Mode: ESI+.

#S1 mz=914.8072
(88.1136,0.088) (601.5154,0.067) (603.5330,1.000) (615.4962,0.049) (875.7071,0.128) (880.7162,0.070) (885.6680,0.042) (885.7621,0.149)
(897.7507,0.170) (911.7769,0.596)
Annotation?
Best ion formula, uncertain: C58H108NO6+. tR 10.0 min.

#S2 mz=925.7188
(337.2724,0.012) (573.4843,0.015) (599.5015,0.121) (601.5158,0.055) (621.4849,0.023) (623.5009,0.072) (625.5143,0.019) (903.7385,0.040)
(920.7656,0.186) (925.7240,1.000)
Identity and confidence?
Ion formula C59H98NaO6+; adduct and structure open. Estimated probability 0.91. tR 10.0 min.
Fragment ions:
  925.7240 C59H98NaO6+ precursor
  625.5143 C39H70NaO4+

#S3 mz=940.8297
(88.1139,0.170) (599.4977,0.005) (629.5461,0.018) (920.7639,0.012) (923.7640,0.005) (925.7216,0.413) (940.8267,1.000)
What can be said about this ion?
Ion formula C60H110NO6+; adduct and structure open. This scan alone may not settle the call. tR 10.1 min.

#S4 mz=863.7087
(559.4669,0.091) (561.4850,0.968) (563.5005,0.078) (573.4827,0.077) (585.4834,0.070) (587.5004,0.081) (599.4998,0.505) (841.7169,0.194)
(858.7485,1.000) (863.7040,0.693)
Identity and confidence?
Best ion formula, uncertain: C54H96NaO6+. Estimated probability 0.58. tR 10.1 min.
Fragment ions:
  863.7040 C54H96NaO6+ precursor
  585.4834 C36H66NaO4+
  573.4827 C35H66NaO4+
  559.4669 C34H64NaO4+

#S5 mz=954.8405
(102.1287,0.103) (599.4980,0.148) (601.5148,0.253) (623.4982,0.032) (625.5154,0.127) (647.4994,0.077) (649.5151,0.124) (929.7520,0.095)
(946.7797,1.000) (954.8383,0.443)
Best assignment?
Best ion formula, uncertain: C61H112NO6+. This scan alone may not settle the call. Some main peaks are unassigned, so the spectrum may be mixed. tR 10.1 min.

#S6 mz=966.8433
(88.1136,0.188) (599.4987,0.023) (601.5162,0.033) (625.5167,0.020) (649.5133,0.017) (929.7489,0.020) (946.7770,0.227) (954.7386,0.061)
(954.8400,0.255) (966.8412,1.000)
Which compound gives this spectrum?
Best ion formula, uncertain: C62H112NO6+. This scan alone may not settle the call. tR 10.1 min.

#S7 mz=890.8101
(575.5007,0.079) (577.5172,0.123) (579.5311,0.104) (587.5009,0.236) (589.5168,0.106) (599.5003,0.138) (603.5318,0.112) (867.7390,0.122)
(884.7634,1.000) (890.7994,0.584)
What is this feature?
Best ion formula, uncertain: C56H108NO6+. This scan alone may not settle the call. Some main peaks are unassigned, so the spectrum may be mixed. tR 10.2 min.

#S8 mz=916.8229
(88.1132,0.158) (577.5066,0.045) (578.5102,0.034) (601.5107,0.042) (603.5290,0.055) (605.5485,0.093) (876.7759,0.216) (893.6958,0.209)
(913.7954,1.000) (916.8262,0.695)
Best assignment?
Best ion formula, uncertain: C58H108NO6+. What was isolated is the M+2 isotope of that ion. tR 10.3 min.

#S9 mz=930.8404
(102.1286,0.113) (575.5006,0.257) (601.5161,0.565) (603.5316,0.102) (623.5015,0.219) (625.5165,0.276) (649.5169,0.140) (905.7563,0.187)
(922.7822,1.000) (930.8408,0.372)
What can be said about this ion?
Best ion formula, uncertain: C59H112NO6+. Some main peaks are unassigned, so the spectrum may be mixed. tR 10.3 min.

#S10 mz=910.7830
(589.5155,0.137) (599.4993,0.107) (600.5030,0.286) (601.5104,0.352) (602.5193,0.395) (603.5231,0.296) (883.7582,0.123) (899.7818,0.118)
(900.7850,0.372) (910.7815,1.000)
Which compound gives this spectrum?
Best ion formula, uncertain: C58H104NO6+. tR 10.3 min.

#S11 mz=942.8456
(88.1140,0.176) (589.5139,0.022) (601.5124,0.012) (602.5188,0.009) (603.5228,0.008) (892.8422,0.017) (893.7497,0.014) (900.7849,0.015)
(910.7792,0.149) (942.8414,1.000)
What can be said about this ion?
Best ion formula, uncertain: C60H112NO6+. tR 10.3 min.

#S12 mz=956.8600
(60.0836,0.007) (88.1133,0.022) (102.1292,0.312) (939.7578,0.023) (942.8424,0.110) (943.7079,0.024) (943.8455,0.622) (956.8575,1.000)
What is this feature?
Best ion formula, uncertain: C61H114NO6+. This scan alone may not settle the call. tR 10.3 min.

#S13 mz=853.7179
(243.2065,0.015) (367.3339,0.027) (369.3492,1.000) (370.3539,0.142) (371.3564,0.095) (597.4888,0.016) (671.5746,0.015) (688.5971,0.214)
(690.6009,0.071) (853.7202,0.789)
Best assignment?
Best ion formula, uncertain: C53H98NaO6+. tR 10.5 min.

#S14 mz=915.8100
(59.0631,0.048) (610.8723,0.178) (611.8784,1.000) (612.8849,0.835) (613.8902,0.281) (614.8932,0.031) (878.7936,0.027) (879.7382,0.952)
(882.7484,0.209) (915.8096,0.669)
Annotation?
Best ion formula, uncertain: C57H107N2O6+. Another ion of the same compound would help confirm this. Some main peaks are unassigned, so the spectrum may be mixed. tR 10.5 min.

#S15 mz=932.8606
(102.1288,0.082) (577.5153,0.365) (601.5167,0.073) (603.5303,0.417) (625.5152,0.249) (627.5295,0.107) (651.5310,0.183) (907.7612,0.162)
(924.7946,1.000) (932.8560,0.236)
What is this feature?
Ion formula C59H114NO6+; adduct and structure open. Some main peaks are unassigned, so the spectrum may be mixed. tR 10.5 min.

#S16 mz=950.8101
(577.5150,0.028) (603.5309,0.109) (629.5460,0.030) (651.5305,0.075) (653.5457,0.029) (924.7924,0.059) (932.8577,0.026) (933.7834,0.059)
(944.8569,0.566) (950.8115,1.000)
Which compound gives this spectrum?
Best ion formula, uncertain: C61H106NO6+. What was isolated is the M+2 isotope of that ion. tR 10.5 min.

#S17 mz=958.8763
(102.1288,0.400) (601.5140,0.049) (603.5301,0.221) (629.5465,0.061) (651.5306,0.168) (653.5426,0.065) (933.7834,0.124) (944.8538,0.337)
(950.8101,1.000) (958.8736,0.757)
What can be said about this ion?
Best ion formula, uncertain: C61H116NO6+. This scan alone may not settle the call. Some main peaks are unassigned, so the spectrum may be mixed. tR 10.5 min.

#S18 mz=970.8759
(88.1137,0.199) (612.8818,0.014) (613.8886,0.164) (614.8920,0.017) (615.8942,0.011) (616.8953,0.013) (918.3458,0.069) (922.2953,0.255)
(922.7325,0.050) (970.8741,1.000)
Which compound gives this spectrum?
Best ion formula, uncertain: C62H116NO6+. tR 10.5 min.

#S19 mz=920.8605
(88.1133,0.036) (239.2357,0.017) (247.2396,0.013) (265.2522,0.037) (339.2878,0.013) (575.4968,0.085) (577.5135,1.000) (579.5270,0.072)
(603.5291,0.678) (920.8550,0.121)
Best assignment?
Best ion formula, uncertain: C58H114NO6+. This scan alone may not settle the call. tR 10.6 min.

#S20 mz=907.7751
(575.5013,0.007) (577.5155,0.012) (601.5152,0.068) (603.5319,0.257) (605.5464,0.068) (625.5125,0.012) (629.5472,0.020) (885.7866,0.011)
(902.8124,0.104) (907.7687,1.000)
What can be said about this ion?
Best ion formula, uncertain: C57H104NaO6+. Estimated probability 0.50. tR 10.7 min.

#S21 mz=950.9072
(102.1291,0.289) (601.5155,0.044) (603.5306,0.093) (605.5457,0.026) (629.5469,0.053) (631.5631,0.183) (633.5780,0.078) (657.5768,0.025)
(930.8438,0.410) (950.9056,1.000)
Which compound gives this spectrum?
Best ion formula, uncertain: C60H120NO6+. tR 10.9 min.

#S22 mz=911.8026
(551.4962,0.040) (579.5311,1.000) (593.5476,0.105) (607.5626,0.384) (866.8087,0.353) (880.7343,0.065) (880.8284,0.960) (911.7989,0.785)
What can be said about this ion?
Best ion formula, uncertain: C57H108NaO6+. Estimated probability 0.62. tR 11.1 min.

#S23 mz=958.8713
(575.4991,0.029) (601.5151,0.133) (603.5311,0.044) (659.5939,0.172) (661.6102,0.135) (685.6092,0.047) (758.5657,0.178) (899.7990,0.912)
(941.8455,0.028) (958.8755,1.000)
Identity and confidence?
Ion formula C61H116NO6+; adduct and structure open. This scan alone may not settle the call. tR 11.2 min.

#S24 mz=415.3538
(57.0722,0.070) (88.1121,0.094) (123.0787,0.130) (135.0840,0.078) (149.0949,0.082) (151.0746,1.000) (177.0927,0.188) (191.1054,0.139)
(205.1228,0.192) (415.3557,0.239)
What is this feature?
Best ion formula, uncertain: C28H47O2+. This scan alone may not settle the call. Estimated probability 0.74. tR 11.2 min.
Fragment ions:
  415.3557 C28H47O2+ precursor
  205.1228 C13H17O2+
  191.1054 C12H15O2+
  151.0746 C9H11O2+
Chance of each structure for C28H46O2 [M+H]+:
  CC(C)=CCCC(C)CCCC(C)CCCC1(C)CCc2cc(O)c(C)c(C)c2O1, p=0.10
  CC(C)=CCCC(C)CCCC(C)CCCC1(C)CCc2c(C)c(O)cc(C)c2O1, p=0.04
  not listed, p=0.86

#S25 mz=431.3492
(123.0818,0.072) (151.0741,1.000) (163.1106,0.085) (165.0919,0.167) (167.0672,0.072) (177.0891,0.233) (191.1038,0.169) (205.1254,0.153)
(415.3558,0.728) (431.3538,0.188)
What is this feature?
Best ion formula, uncertain: C28H47O3+. This scan alone may not settle the call. tR 11.2 min.

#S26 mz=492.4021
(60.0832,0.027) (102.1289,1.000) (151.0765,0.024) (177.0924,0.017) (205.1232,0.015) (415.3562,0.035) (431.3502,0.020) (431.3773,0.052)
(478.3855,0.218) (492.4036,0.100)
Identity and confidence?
Best ion formula, uncertain: C30H54NO4+. This scan alone may not settle the call. tR 11.2 min.

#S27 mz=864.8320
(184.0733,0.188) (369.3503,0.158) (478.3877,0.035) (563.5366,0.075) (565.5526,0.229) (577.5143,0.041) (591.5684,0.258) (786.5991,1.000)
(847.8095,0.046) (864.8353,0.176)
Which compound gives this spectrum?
Ion formula C55H110NO5+; adduct and structure open. tR 11.3 min.

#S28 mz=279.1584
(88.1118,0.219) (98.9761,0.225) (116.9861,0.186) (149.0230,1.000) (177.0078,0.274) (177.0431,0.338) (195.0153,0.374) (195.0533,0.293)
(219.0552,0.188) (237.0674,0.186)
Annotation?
Ion formula C16H23O4+; adduct and structure open. May be an in-source fragment. Some main peaks are unassigned, so the spectrum may be mixed. tR 11.3 min.

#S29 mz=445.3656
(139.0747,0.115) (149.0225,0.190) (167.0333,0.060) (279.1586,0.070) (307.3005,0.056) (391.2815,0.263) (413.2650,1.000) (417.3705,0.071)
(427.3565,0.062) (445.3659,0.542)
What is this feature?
Best ion formula, uncertain: C29H49O3+. May be an in-source fragment. Some main peaks are unassigned, so the spectrum may be mixed. tR 11.3 min.

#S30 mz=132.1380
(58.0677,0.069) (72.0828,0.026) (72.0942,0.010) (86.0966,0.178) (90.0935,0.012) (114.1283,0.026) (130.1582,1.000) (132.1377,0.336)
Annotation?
Ion formula C7H18NO+; adduct and structure open. This scan alone may not settle the call. Some main peaks are unassigned, so the spectrum may be mixed. tR 11.4 min.

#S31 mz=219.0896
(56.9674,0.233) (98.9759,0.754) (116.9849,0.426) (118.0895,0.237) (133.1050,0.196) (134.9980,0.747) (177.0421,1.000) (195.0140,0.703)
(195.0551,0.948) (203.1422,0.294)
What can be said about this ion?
Likely metal adduct ion. Estimated probability 0.55. tR 11.5 min.

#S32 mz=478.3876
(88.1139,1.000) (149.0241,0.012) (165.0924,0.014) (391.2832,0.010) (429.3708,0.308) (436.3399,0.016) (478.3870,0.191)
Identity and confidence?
Best ion formula, uncertain: C29H52NO4+. The call may need more than this one scan. Some main peaks are unassigned, so the spectrum may be mixed. tR 11.6 min.

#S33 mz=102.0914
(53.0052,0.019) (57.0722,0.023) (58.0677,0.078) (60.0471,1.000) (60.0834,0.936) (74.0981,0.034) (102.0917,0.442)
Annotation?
Best ion formula, uncertain: C5H12NO+. tR 11.9 min.

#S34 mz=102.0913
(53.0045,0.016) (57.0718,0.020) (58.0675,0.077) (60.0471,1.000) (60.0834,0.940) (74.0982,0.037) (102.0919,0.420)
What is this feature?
Best ion formula, uncertain: C5H12NO+. tR 12.3 min.

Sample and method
Sample origin: Homo sapiens
Sample metadata: material: plasma
Data set: Metabolomics Workbench ST000668 - GNPS - Diet manipulation on the lipidome
MassIVE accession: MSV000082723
